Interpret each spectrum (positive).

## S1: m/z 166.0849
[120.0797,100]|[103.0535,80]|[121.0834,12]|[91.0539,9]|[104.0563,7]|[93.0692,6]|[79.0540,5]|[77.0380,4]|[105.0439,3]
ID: Ion C9H12NO2+, likely [M+H]+ of C9H11NO2; structure open. Estimated probability 0.88. RT 28 s.
Fragment ions: m/z 120.0797 C8H10N+ loss of CH2O2; m/z 103.0535 C8H7+ loss of CH5NO2; m/z 93.0692 C7H9+ loss of C2H3NO2; m/z 91.0539 C7H7+ loss of C2H5NO2; m/z 79.0540 C6H7+ loss of C3H5NO2
Candidates for C9H11NO2 [M+H]+, with the chance of each: Phenylalanine, NC(Cc1ccccc1)C(=O)O: 0.30; not listed: 0.70

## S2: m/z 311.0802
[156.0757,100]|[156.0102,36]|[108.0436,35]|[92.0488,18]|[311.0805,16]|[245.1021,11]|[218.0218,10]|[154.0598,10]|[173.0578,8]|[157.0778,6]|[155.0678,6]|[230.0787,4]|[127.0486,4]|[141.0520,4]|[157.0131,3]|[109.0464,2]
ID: Likely Sulfadimethoxine, COc1cc(NS(=O)(=O)c2ccc(N)cc2)nc(OC)n1 (C12H14N4O4S, [M+H]+). Class: Benzene and substituted derivatives. Estimated probability 0.79. RT 260 s.
Fragment ions: m/z 311.0805 C12H15N4O4S+ (precursor); m/z 245.1021 C12H13N4O2+ loss of H2O2S; m/z 218.0218 C6H8N3O4S+ loss of C6H7N; m/z 156.0757 C6H10N3O2+; m/z 156.0102 C6H6NO2S+; m/z 154.0598 C6H8N3O2+; m/z 108.0436 C6H6NO+; m/z 92.0488 C6H6N+
Candidates for C12H14N4O4S [M+H]+, with the chance of each: Sulfadimethoxine, COc1cc(NS(=O)(=O)c2ccc(N)cc2)nc(OC)n1: 0.79; sulphamoprine, COc1cc(OC)nc(NS(=O)(=O)c2ccc(N)cc2)n1: 0.09; Sulfadoxine, COc1ncnc(NS(=O)(=O)c2ccc(N)cc2)c1OC: 0.05; not listed: 0.07

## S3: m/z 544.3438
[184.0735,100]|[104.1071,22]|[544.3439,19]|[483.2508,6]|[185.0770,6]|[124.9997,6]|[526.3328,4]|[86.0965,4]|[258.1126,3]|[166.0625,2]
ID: A weak lead: LPC 20:4, C28H50NO7P, [M+H]+. This scan alone may not settle the call. Estimated probability 0.66. RT 407 s.
Fragment ions: m/z 526.3328 C28H49NO6P+ loss of H2O; m/z 124.9997 C2H6O4P+; m/z 104.1071 C5H14NO+; m/z 86.0965 C5H12N+

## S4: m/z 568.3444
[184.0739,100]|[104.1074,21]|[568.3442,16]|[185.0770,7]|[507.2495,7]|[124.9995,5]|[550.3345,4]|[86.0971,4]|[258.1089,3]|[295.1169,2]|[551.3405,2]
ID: Likely the lipid LPC 22:6 (C30H50NO7P, [M+H]+). Estimated probability 0.84. RT 407 s.
Fragment ions: m/z 124.9995 C2H6O4P+; m/z 104.1074 C5H14NO+

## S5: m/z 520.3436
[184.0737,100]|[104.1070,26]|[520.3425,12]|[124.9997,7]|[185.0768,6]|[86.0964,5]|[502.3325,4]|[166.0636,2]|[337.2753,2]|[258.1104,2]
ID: Ion C26H51NO7P+, likely [M+H]+ of C26H50NO7P; structure open. Class: Glycerophospholipids. Estimated probability 0.98. RT 409 s.
Fragment ions: m/z 520.3425 C26H51NO7P+ (precursor); m/z 124.9997 C2H6O4P+; m/z 104.1070 C5H14NO+; m/z 86.0964 C5H12N+

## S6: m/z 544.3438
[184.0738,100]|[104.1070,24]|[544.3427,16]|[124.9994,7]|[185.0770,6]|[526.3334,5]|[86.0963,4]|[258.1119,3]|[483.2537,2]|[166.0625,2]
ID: Likely the lipid LPC 20:4 (C28H50NO7P, [M+H]+). Estimated probability 0.90. RT 409 s.
Fragment ions: m/z 544.3427 C28H51NO7P+ (precursor); m/z 124.9994 C2H6O4P+; m/z 104.1070 C5H14NO+; m/z 86.0963 C5H12N+

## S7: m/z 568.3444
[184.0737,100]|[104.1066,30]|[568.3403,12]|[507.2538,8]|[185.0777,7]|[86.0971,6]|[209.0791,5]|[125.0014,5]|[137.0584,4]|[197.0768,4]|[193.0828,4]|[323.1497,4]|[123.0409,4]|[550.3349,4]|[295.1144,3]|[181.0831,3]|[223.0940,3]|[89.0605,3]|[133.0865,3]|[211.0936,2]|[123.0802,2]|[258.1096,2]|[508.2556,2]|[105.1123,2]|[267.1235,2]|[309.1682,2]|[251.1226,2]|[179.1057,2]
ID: A weak lead: LPC 22:6, C30H50NO7P, [M+H]+. Estimated probability 0.52. RT 409 s.
Fragment ions: m/z 568.3403 C30H51NO7P+ (precursor); m/z 104.1066 C5H14NO+; m/z 86.0971 C5H12N+

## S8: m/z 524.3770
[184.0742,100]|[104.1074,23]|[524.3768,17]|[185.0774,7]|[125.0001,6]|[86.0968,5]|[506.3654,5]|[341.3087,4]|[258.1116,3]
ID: Composition C26H55NO7P+; not identified further. Class: Glycerophospholipids. This scan alone may not settle the call. Estimated probability 0.90. RT 458 s.
Fragment ions: m/z 125.0001 C2H6O4P+; m/z 104.1074 C5H14NO+; m/z 86.0968 C5H12N+

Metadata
Species named by the depositors: Homo sapiens
Mass spectrometer: maXis
Extract: ethanol
Method: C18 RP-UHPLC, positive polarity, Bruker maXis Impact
Project: CIAO C18-LC-MS/MS Positive Polarity
